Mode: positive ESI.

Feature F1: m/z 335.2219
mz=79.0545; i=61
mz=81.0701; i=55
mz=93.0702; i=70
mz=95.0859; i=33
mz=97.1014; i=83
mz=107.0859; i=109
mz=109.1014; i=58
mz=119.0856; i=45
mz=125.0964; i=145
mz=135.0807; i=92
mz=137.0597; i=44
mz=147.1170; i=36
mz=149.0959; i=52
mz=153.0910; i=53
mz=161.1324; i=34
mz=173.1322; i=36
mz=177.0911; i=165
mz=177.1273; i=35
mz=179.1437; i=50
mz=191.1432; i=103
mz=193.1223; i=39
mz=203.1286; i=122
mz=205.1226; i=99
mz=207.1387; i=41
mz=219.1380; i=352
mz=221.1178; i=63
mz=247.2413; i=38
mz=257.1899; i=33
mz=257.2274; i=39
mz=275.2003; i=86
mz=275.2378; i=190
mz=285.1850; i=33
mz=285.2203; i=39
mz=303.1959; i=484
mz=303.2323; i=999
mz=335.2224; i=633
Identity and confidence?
Ion formula C20H31O4+; adduct and structure open. Retention 10.9 min.
Peaks: 335.2224 precursor | 303.1959 C19H27O3+ loss of CH4O | 275.2003 C18H27O2+ loss of C2H4O2 | 221.1178 C13H17O3+ loss of C7H14O | 219.1380 C14H19O2+ loss of C6H12O2 | 207.1387 C13H19O2+ loss of C7H12O2 | 205.1226 C13H17O2+ loss of C7H14O2 | 203.1286 C10H19O4+ loss of C10H12 | 191.1432 C13H19O+ loss of C7H12O3 | 179.1437 C12H19O+ loss of C8H12O3 | 177.0911 C11H13O2+ loss of C9H18O2 | 153.0910 C9H13O2+ loss of C11H18O2 | 149.0959 C10H13O+ loss of C10H18O3 | 137.0597 C8H9O2+ loss of C12H22O2 | 135.0807 C9H11O+ | 125.0964 C8H13O+ | 119.0856 C9H11+ | 109.1014 C8H13+ | 107.0859 C8H11+ | 97.1014 C7H13+ | 93.0702 C7H9+ | 81.0701 C6H9+ | 79.0545 C6H7+

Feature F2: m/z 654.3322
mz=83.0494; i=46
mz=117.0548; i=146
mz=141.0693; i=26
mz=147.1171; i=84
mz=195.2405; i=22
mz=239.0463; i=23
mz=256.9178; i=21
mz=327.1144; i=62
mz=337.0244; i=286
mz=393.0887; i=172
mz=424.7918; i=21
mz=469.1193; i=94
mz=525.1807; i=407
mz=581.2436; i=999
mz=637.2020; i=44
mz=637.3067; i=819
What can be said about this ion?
[M+NH4]+ of C33H50O8P2; best candidate, uncertain: CC(C)(C)c1ccc(OP2(=O)OCC3(CO2)COP(=O)(Oc2ccc(C(C)(C)C)cc2C(C)(C)C)OC3)c(C(C)(C)C)c1. Likely class: Organic phosphoric acids and derivatives. Retention 10.9 min.
Peaks: 637.3067 C33H51O8P2+ loss of NH3 | 581.2436 C29H43O8P2+ loss of C4H11N | 525.1807 C25H35O8P2+ loss of C8H19N | 469.1193 C21H27O8P2+ loss of C12H27N | 393.0887 C18H21NO5P2+• | 337.0244 C11H15O8P2+ | 327.1144 C19H20O3P+ | 147.1171 C11H15+ | 117.0548 C5H9O3+ | 83.0494 C5H7O+
Possible structures for C33H50O8P2 [M+NH4]+ (probability): CC(C)(C)c1ccc(OP2(=O)OCC3(CO2)COP(=O)(Oc2ccc(C(C)(C)C)cc2C(C)(C)C)OC3)c(C(C)(C)C)c1 (66%) | something else (34%)

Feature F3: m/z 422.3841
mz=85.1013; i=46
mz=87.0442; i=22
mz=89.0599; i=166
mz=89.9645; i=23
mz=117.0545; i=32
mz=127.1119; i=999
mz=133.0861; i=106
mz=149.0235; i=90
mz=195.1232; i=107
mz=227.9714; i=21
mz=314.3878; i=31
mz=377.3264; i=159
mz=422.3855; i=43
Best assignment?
Best ion formula, uncertain: C23H52NO5+. Retention 11.0 min.
Peaks: 422.3855 precursor | 377.3264 C21H45O5+ loss of C2H7N | 195.1232 C8H19O5+ | 127.1119 C8H15O+ | 85.1013 C6H13+
Possible structures for C23H48O5 [M+NH4]+ (probability): 2-[2-[2-(2-pentadecoxyethoxy)ethoxy]ethoxy]ethanol, CCCCCCCCCCCCCCCOCCOCCOCCOCCO (37%) | something else (63%)

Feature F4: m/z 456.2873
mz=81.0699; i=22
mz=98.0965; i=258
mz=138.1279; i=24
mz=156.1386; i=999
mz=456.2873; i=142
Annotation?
Fragments with one fitting formula: 156.1386 C9H18NO+, 98.0965 C6H12N+. Ranked ion formulas (unconfirmed): C24H43NO5P+, score 0.31. Retention 11.1 min.

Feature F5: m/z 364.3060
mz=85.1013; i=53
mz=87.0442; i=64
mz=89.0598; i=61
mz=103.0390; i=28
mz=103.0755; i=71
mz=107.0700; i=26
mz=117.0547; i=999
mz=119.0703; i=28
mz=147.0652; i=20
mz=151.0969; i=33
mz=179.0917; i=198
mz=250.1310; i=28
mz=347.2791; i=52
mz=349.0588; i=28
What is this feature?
Tentatively methyl 2-[2-(2-dodecoxyethoxy)ethoxy]acetate, CCCCCCCCCCCCOCCOCCOCC(=O)OC or a related isomer (C19H38O5, [M+NH4]+). Retention 11.1 min.
Peaks: 347.2791 C19H39O5+ loss of NH3 | 179.0917 C7H15O5+ loss of C12H27N | 117.0547 C5H9O3+ | 103.0755 C5H11O2+ | 87.0442 C4H7O2+ | 85.1013 C6H13+
Possible structures for C19H38O5 [M+NH4]+ (probability): methyl 2-[2-(2-dodecoxyethoxy)ethoxy]acetate, CCCCCCCCCCCCOCCOCCOCC(=O)OC (55%) | something else (45%)

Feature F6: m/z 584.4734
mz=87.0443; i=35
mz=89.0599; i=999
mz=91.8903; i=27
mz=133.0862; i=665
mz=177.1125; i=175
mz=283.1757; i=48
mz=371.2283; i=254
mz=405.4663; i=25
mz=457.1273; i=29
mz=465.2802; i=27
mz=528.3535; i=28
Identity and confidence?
Tentatively CCCCCCCCCCCCCCOCCOCCOCCOCCOCCOCCOCCOCCO or a related isomer (C30H62O9, [M+NH4]+). Retention 11.1 min.
Peaks: 371.2283 C16H35O9+ | 283.1757 C12H27O7+ | 177.1125 C8H17O4+ | 133.0862 C6H13O3+ | 89.0599 C4H9O2+
Possible structures for C30H62O9 [M+NH4]+ (probability): CCCCCCCCCCCCCCOCCOCCOCCOCCOCCOCCOCCOCCO (60%) | something else (40%)

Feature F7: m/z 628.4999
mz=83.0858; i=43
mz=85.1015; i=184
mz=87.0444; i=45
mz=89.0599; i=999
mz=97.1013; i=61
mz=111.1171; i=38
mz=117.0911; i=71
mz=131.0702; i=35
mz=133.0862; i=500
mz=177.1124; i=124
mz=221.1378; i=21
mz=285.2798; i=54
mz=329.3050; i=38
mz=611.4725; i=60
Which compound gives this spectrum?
Tentatively CCCCCCCCCCCCCCOCCOCCOCCOCCOCCOCCOCCOCCOCCO or a related isomer (C32H66O10, [M+NH4]+). Retention 11.1 min.
Peaks: 611.4725 C32H67O10+ loss of NH3 | 285.2798 C18H37O2+ | 177.1124 C8H17O4+ | 133.0862 C6H13O3+ | 117.0911 C6H13O2+ | 97.1013 C7H13+ | 89.0599 C4H9O2+ | 87.0444 C4H7O2+ | 85.1015 C6H13+ | 83.0858 C6H11+
Possible structures for C32H66O10 [M+NH4]+ (probability): CCCCCCCCCCCCCCOCCOCCOCCOCCOCCOCCOCCOCCOCCO (69%) | something else (31%)

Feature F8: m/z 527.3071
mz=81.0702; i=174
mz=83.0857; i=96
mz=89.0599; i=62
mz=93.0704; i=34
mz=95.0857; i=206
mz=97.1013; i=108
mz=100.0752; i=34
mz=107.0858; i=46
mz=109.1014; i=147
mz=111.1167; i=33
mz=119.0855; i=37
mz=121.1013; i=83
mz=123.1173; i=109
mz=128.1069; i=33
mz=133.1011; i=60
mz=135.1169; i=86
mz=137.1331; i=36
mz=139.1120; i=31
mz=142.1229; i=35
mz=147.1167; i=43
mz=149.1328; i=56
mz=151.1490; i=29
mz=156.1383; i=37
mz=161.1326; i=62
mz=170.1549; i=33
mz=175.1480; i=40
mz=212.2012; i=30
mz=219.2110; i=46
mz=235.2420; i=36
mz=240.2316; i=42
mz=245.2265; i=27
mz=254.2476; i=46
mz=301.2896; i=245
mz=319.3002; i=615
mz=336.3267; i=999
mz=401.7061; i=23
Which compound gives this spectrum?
Fragments with one fitting formula: 161.1326 C12H17+, 149.1328 C11H17+, 135.1169 C10H15+, 133.1011 C10H13+, 123.1173 C9H15+, 121.1013 C9H13+, 109.1014 C8H13+, 97.1013 C7H13+, 95.0857 C7H11+, 89.0599 C4H9O2+, 83.0857 C6H11+, 81.0702 C6H9+. Retention 11.1 min.

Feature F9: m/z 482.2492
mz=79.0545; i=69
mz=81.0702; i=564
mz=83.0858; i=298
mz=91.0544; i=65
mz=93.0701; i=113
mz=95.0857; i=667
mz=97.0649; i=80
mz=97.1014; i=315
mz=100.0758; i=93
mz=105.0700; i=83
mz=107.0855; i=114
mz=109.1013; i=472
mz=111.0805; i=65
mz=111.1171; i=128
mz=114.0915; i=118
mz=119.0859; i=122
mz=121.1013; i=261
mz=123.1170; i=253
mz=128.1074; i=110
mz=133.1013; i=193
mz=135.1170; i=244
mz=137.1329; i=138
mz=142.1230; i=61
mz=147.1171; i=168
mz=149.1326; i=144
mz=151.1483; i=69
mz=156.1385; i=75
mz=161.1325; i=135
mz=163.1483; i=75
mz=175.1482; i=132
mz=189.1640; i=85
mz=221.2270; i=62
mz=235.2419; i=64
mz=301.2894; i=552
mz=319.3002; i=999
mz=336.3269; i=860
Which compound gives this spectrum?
Fragments with one fitting formula: 163.1483 C12H19+, 161.1325 C12H17+, 156.1385 C9H18NO+, 151.1483 C11H19+, 149.1326 C11H17+, 147.1171 C11H15+, 142.1230 C8H16NO+, 137.1329 C10H17+, 135.1170 C10H15+, 133.1013 C10H13+, 128.1074 C7H14NO+, 123.1170 C9H15+, 121.1013 C9H13+, 119.0859 C9H11+, 114.0915 C6H12NO+, 111.1171 C8H15+, 111.0805 C7H11O+, 109.1013 C8H13+, 107.0855 C8H11+, 105.0700 C8H9+, 100.0758 C5H10NO+, 97.1014 C7H13+, 97.0649 C6H9O+, 95.0857 C7H11+, 93.0701 C7H9+, 91.0544 C7H7+, 83.0858 C6H11+, 81.0702 C6H9+, 79.0545 C6H7+. Retention 11.2 min.

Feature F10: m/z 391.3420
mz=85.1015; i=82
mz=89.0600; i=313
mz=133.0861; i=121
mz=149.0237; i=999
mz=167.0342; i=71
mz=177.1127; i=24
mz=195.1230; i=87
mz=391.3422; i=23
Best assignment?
Ion formula C22H47O5+; adduct and structure open. Retention 11.2 min.

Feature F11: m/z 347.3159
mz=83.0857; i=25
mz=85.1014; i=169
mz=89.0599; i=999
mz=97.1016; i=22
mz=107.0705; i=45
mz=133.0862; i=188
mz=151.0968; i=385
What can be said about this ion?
[M+H]+ of C20H42O4; probably 2-[2-(2-tetradecoxyethoxy)ethoxy]ethanol, CCCCCCCCCCCCCCOCCOCCOCCO or a near isomer. Retention 11.2 min.
Peaks: 151.0968 C6H15O4+ loss of C14H28 | 107.0705 C4H11O3+ | 85.1014 C6H13+
Possible structures for C20H42O4 [M+H]+ (probability): 2-[2-(2-tetradecoxyethoxy)ethoxy]ethanol, CCCCCCCCCCCCCCOCCOCCOCCO (72%) | something else (28%)

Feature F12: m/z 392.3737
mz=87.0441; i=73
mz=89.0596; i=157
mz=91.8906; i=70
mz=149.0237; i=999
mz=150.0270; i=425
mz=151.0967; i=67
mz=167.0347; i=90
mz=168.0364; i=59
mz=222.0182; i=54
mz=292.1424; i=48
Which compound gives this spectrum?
Best ion formula, uncertain: C22H50NO4+. This scan alone may not settle the call. Retention 11.2 min.

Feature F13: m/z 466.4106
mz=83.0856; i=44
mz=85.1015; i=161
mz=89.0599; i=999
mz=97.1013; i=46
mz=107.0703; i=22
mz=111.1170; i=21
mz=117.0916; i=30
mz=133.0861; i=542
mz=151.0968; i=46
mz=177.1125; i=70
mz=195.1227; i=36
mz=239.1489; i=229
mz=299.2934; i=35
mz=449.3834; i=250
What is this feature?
Tentatively CCCCCCCCCCCCCCCOCCOCCOCCOCCOCCO or a related isomer (C25H52O6, [M+NH4]+). Retention 11.4 min.
Peaks: 449.3834 C25H53O6+ loss of NH3 | 239.1489 C10H23O6+ | 151.0968 C6H15O4+ | 97.1013 C7H13+ | 85.1015 C6H13+ | 83.0856 C6H11+
Possible structures for C25H52O6 [M+NH4]+ (probability): CCCCCCCCCCCCCCCOCCOCCOCCOCCOCCO (54%) | something else (46%)

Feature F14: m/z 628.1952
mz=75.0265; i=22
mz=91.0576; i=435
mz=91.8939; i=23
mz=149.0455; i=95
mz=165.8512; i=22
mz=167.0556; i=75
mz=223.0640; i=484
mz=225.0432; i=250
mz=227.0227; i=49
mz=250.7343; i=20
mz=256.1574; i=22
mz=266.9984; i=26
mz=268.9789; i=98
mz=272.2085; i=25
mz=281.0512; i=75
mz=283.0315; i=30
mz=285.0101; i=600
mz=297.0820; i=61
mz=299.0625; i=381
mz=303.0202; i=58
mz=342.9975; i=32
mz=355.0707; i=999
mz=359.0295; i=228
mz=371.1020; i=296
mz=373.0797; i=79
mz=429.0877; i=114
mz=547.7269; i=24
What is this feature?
Reads as siloxane background ion. Retention 11.4 min.

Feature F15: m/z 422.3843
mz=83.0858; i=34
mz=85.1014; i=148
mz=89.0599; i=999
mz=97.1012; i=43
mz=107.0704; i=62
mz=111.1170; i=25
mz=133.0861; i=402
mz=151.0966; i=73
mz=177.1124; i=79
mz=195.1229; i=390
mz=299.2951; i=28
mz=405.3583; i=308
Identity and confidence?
Tentatively 2-[2-[2-(2-pentadecoxyethoxy)ethoxy]ethoxy]ethanol, CCCCCCCCCCCCCCCOCCOCCOCCOCCO or a related isomer (C23H48O5, [M+NH4]+). Likely class: Organooxygen compounds. Retention 11.5 min.
Peaks: 405.3583 C23H49O5+ loss of NH3 | 195.1229 C8H19O5+ | 151.0966 C6H15O4+ | 107.0704 C4H11O3+ | 97.1012 C7H13+ | 85.1014 C6H13+
Possible structures for C23H48O5 [M+NH4]+ (probability): 2-[2-[2-(2-pentadecoxyethoxy)ethoxy]ethoxy]ethanol, CCCCCCCCCCCCCCCOCCOCCOCCOCCO (52%) | something else (48%)

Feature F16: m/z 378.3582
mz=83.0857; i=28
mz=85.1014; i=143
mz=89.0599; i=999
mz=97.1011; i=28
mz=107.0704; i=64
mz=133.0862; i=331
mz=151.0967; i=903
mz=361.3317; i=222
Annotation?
Tentatively 2-[2-(2-pentadecoxyethoxy)ethoxy]ethanol, CCCCCCCCCCCCCCCOCCOCCOCCO or a related isomer (C21H44O4, [M+NH4]+). Retention 11.5 min.
Peaks: 361.3317 C21H45O4+ loss of NH3 | 151.0967 C6H15O4+ | 107.0704 C4H11O3+ | 85.1014 C6H13+
Possible structures for C21H44O4 [M+NH4]+ (probability): 2-[2-(2-pentadecoxyethoxy)ethoxy]ethanol, CCCCCCCCCCCCCCCOCCOCCOCCO (66%) | something else (34%)

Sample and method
Source given for the study: Ocean Environmental Samples
Acquired on: Q Exactive
Sample: method: Q Exactive LC-MS
Dataset: 220420 PlumesBlooms EnvMetabOrbi
